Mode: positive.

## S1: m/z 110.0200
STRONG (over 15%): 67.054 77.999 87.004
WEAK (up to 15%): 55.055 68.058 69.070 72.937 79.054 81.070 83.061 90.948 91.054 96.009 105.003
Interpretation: No formula scored well. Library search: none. Elutes at 277 s.

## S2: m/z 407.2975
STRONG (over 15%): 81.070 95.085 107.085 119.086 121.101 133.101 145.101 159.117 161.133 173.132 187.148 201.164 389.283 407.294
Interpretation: Low-mass fragments fit 173.132 C13H17+, 161.133 C12H17+, 159.117 C12H15+, 145.101 C11H13+, 133.101 C10H13+, 121.101 C9H13+, 119.086 C9H11+, 107.085 C8H11+, 95.085 C7H11+, 81.070 C6H9+. No formula scored well. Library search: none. Elutes at 279 s.

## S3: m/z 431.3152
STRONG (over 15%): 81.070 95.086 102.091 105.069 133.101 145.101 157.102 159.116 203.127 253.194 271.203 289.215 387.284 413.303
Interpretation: Likely formula C27H42O4 ([M+H]+, ion C27H43O4+). Confidence 0.77. Elutes at 279 s.
Peak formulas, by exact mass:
  413.303: C27H41O3+
  289.215: C19H29O2+
  159.116: C12H15+
  157.102: C12H13+
  145.101: C11H13+
  133.101: C10H13+
  105.069: C8H9+
  95.086: C7H11+
  81.070: C6H9+
Ranked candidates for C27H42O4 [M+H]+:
  1beta-Hydroxycrabbogenin, C=C1CCC2(OC1)OC1CC3C4CCC5CC(O)CC(O)C5(C)C4CCC3(C)C1C2C, p=26%
  Schidigeragenin C, C=C1CCC2(OC1)OC1CC3C4CCC5CC(O)C(O)CC5(C)C4CCC3(C)C1C2C, p=4%
  CC1C2C(CC3C4CCC5CC(O)CCC5(C)C4C=CC32C)OC12CCC(C)(O)CO2, p=4%
  none of these, p=66%

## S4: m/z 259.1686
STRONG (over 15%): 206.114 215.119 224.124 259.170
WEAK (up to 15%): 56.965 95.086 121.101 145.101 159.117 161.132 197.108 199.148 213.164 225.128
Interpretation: Tentative composition C17H23O2+. Some main peaks are unassigned, so the spectrum may be mixed. Elutes at 281 s.

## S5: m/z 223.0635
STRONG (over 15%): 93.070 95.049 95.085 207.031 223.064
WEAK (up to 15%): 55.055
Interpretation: Reads as inorganic or metal-containing ion. A better scan would help confirm this. Confidence 0.78. Elutes at 281 s.

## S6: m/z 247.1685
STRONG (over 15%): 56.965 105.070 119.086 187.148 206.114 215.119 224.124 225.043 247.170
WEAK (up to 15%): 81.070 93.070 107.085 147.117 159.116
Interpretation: Ion formula C16H23O2+; adduct and structure open. Some main peaks are unassigned, so the spectrum may be mixed. Elutes at 282 s.

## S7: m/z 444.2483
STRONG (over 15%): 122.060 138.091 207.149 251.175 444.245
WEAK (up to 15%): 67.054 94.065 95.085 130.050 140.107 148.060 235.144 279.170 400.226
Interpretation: Candidate ion formulas, none certain: C24H34N3O5+ (89% of fragment height). Top candidate: [M+H]+ of C24H33N3O5. Under C24H34N3O5+: assigned ions: 279.170 C15H23N2O3+, 251.175 C14H23N2O2+, 207.149 C12H19N2O+, 140.107 C8H14NO+, 138.091 C8H12NO+, 130.050 C5H8NO3+, 122.060 C7H8NO+, 94.065 C6H8N+. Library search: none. Elutes at 282 s.

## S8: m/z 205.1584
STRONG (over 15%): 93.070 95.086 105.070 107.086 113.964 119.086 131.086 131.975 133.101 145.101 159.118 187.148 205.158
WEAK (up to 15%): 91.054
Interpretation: Ion formula C14H21O+; adduct and structure open. Confidence 1.00. Elutes at 283 s.
Peak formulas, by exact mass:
  205.158: C14H21O+ (precursor)
  187.148: C14H19+
  159.118: C12H15+
  145.101: C11H13+
  133.101: C10H13+
  131.086: C10H11+
  119.086: C9H11+
  107.086: C8H11+
  105.070: C8H9+
  95.086: C7H11+
  93.070: C7H9+
  91.054: C7H7+

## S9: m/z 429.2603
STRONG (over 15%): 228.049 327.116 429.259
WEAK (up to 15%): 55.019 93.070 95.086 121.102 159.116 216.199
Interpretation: Tentative composition C24H38NaO5+. A better scan would help confirm this. Elutes at 286 s.

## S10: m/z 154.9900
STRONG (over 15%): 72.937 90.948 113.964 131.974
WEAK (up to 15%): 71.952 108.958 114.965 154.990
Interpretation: Reads as inorganic or metal-containing ion. Confidence 0.80. Elutes at 286 s.

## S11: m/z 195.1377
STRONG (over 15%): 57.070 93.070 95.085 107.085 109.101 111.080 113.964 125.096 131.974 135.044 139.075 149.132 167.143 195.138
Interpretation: Likely formula C12H18O2 ([M+H]+, ion C12H19O2+). Confidence 0.73. Elutes at 287 s.
Peak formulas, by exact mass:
  195.138: C12H19O2+ (precursor)
  167.143: C11H19O+
  149.132: C11H17+
  139.075: C8H11O2+
  125.096: C8H13O+
  111.080: C7H11O+
  109.101: C8H13+
  107.085: C8H11+
  95.085: C7H11+
  93.070: C7H9+
  57.070: C4H9+

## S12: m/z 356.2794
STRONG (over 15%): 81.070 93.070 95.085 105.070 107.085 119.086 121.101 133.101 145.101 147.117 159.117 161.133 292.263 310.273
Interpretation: Likely formula C20H37NO4 ([M+H]+, ion C20H38NO4+). A better scan would help confirm this. Confidence 0.87. Elutes at 288 s.
Peak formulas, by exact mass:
  310.273: C19H36NO2+
  292.263: C19H34NO+
  161.133: C12H17+
  159.117: C12H15+
  147.117: C11H15+
  145.101: C11H13+
  133.101: C10H13+
  121.101: C9H13+
  119.086: C9H11+
  107.085: C8H11+
  105.070: C8H9+
  95.085: C7H11+
  93.070: C7H9+
  81.070: C6H9+
Ranked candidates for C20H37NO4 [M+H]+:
  18-(carboxymethylamino)octadec-9-enoic acid, O=C(O)CCCCCCCC=CCCCCCCCCNCC(=O)O, p=6%
  NC(CCCCCCCCC=CCCCCCCCC(=O)O)C(=O)O (in silico), p=5%
  none of these, p=89%

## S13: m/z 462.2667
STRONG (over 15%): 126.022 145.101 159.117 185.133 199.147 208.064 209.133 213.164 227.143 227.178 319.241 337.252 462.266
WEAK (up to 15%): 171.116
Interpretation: Tentative composition C26H40NO4S+. Confidence 0.64. Elutes at 289 s.
Peak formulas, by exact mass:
  462.266: C26H40NO4S+ (precursor)
  337.252: C24H33O+
  319.241: C24H31+
  227.178: C17H23+
  227.143: C16H19O+
  213.164: C16H21+
  209.133: C16H17+
  208.064: C7H14NO4S+
  199.147: C15H19+
  185.133: C14H17+
  171.116: C13H15+
  159.117: C12H15+
  145.101: C11H13+
  126.022: C2H8NO3S+

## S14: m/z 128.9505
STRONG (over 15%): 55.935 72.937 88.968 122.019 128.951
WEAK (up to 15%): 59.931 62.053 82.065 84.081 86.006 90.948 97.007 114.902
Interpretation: Reads as inorganic or metal-containing ion. Confidence 0.80. Elutes at 293 s.

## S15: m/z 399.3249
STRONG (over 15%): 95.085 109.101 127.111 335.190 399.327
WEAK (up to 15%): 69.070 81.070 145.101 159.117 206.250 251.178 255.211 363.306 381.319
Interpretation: Ion formula C27H43O2+; adduct and structure open. Class: Steroids and steroid derivatives. A better scan would help confirm this. Confidence 0.95. Elutes at 295 s.
Peak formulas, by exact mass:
  399.327: C27H43O2+ (precursor)
  363.306: C27H39+
  255.211: C19H27+
  159.117: C12H15+
  145.101: C11H13+
  127.111: C8H15O+
  109.101: C8H13+
  95.085: C7H11+
  81.070: C6H9+
  69.070: C5H9+

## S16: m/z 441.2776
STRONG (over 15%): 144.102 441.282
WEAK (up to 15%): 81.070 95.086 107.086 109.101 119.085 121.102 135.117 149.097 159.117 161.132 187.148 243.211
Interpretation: Low-mass fragments fit 161.132 C12H17+, 149.097 C10H13O+, 144.102 C7H14NO2+, 135.117 C10H15+, 121.102 C9H13+, 119.085 C9H11+, 109.101 C8H13+, 107.086 C8H11+, 95.086 C7H11+, 81.070 C6H9+. Candidate ion formulas, none certain: C23H41N2O4S+ (92% of fragment height). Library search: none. Elutes at 297 s.

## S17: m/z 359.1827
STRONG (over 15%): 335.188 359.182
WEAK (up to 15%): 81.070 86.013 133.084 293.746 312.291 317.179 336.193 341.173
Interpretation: Tentative composition C19H28NaO5+. Elutes at 297 s.

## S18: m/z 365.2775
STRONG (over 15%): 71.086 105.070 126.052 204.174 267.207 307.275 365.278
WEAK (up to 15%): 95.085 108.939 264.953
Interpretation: [M+Na]+ of C19H38N2O3; a weak lead is Lauramidopropyl betaine, CCCCCCCCCCCC(=O)NCCC[N+](C)(C)CC(=O)[O-] or something close to it. Class: Carboxylic acids and derivatives. Confidence 0.64. Elutes at 297 s.
Peak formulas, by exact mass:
  365.278: C19H38N2NaO3+ (precursor)
  307.275: C19H35N2O+
  126.052: C4H9NNaO2+
  105.070: C8H9+
  95.085: C7H11+
  71.086: C5H11+
Ranked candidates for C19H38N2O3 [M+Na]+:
  Lauramidopropyl betaine, CCCCCCCCCCCC(=O)NCCC[N+](C)(C)CC(=O)[O-], p=64%
  none of these, p=36%

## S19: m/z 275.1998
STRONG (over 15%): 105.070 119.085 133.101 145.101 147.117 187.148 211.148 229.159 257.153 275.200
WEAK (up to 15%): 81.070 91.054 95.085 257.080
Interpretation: Ion formula C18H27O2+; adduct and structure open. Confidence 1.00. Elutes at 297 s.
Peak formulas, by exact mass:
  275.200: C18H27O2+ (precursor)
  229.159: C16H21O+
  211.148: C16H19+
  187.148: C14H19+
  147.117: C11H15+
  145.101: C11H13+
  133.101: C10H13+
  119.085: C9H11+
  105.070: C8H9+
  95.085: C7H11+
  91.054: C7H7+
  81.070: C6H9+

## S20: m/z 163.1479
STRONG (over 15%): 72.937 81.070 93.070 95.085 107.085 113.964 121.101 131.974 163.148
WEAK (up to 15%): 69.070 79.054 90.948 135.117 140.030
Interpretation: Ion formula C12H19+; adduct and structure open. A better scan would help confirm this. Elutes at 298 s.

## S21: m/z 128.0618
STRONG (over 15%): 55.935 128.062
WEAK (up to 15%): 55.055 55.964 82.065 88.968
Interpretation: Reads as inorganic or metal-containing ion. A better scan would help confirm this. Confidence 0.78. Elutes at 299 s.

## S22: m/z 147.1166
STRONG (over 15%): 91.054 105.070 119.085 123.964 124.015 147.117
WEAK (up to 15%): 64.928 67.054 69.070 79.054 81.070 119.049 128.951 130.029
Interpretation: Tentative composition C11H15+. Confidence 0.89. Elutes at 302 s.
Peak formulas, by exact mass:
  147.117: C11H15+ (precursor)
  119.085: C9H11+
  105.070: C8H9+
  91.054: C7H7+
  81.070: C6H9+
  79.054: C6H7+
  67.054: C5H7+

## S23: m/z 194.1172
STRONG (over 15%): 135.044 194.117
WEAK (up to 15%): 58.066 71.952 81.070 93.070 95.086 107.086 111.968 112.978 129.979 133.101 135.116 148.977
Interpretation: [M]+ of C11H16NO2; a weak lead is (4-carboxyphenyl)methyl-trimethylazanium, C[N+](C)(C)Cc1ccc(C(=O)O)cc1 or something close to it. Confidence 0.52. Elutes at 305 s.
Peak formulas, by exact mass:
  194.117: C11H16NO2+ (precursor)
  135.044: C8H7O2+
  133.101: C10H13+
  95.086: C7H11+
  58.066: C3H8N+
Ranked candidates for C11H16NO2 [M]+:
  (4-carboxyphenyl)methyl-trimethylazanium, C[N+](C)(C)Cc1ccc(C(=O)O)cc1, p=49%
  (3-carboxyphenyl)methyl-trimethylazanium, C[N+](C)(C)Cc1cccc(C(=O)O)c1, p=6%
  none of these, p=45%

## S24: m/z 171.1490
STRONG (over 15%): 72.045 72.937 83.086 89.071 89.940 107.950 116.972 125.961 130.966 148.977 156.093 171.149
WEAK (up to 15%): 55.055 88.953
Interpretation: Tentatively 3-Cyclohexyl-1,1-dimethylurea, CN(C)C(=O)NC1CCCCC1 (C9H18N2O, [M+H]+). Elutes at 306 s.

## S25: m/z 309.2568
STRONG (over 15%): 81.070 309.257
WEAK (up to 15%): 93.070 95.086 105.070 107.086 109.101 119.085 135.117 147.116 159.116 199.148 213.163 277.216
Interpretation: Tentative composition C23H33+. A better scan would help confirm this. Confidence 0.70. Elutes at 308 s.
Peak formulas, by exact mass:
  309.257: C23H33+ (precursor)
  213.163: C16H21+
  199.148: C15H19+
  159.116: C12H15+
  147.116: C11H15+
  135.117: C10H15+
  119.085: C9H11+
  109.101: C8H13+
  107.086: C8H11+
  105.070: C8H9+
  95.086: C7H11+
  93.070: C7H9+
  81.070: C6H9+

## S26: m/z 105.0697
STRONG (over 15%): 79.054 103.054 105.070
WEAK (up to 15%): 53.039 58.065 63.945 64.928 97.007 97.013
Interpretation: Ion formula C8H9+; adduct and structure open. Elutes at 309 s.

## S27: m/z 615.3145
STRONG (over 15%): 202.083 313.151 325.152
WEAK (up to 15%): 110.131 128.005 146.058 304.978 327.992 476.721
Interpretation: Likely Urobilinogen, CCC1=C(C)C(Cc2[nH]c(Cc3[nH]c(CC4NC(=O)C(C)=C4CC)c(C)c3CCC(=O)O)c(CCC(=O)O)c2C)NC1=O (C33H44N4O6, [M+Na]+). Confidence 0.73. Elutes at 309 s.
Peak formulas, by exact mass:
  325.152: C17H22N2NaO3+
  202.083: C10H13NNaO2+
  146.058: C7H9NNaO+
Ranked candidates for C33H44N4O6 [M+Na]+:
  Urobilinogen, CCC1=C(C)C(Cc2[nH]c(Cc3[nH]c(CC4NC(=O)C(C)=C4CC)c(C)c3CCC(=O)O)c(CCC(=O)O)c2C)NC1=O, p=73%
  CCC1=C(C)C(Cc2[nH]c(Cc3[nH]c(CC4NC(=O)C(CC)=C4C)c(C)c3CCC(=O)O)c(CCC(=O)O)c2C)NC1=O, p=8%
  none of these, p=19%

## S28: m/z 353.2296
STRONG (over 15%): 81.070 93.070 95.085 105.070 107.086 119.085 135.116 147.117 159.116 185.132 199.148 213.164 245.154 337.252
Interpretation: Tentative composition C18H34NaO5+. A better scan would help confirm this. Confidence 0.71. Elutes at 310 s.
Peak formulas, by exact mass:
  213.164: C16H21+
  199.148: C15H19+
  185.132: C14H17+
  159.116: C12H15+
  147.117: C11H15+
  135.116: C10H15+
  119.085: C9H11+
  107.086: C8H11+
  105.070: C8H9+
  95.085: C7H11+
  93.070: C7H9+
  81.070: C6H9+

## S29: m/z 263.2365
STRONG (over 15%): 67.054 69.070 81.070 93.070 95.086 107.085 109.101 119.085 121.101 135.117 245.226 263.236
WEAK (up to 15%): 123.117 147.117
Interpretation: Ion formula C18H31O+; adduct and structure open. Confidence 1.00. Elutes at 310 s.
Peak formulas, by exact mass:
  263.236: C18H31O+ (precursor)
  245.226: C18H29+
  147.117: C11H15+
  135.117: C10H15+
  123.117: C9H15+
  121.101: C9H13+
  119.085: C9H11+
  109.101: C8H13+
  107.085: C8H11+
  95.086: C7H11+
  93.070: C7H9+
  81.070: C6H9+
  69.070: C5H9+
  67.054: C5H7+

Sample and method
Species: Mus musculus
Acquired on: Q Exactive
Method: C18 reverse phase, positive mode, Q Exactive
Strain: C57BL/6N
Treatment: MV
Material: stool
Sleep: ad libitum
Latitude and longitude as deposited: 42.06 N, 87.67 W
Time: post stress
Extract: methanol-water (1:1)
Dataset: ONR Primary - Stool
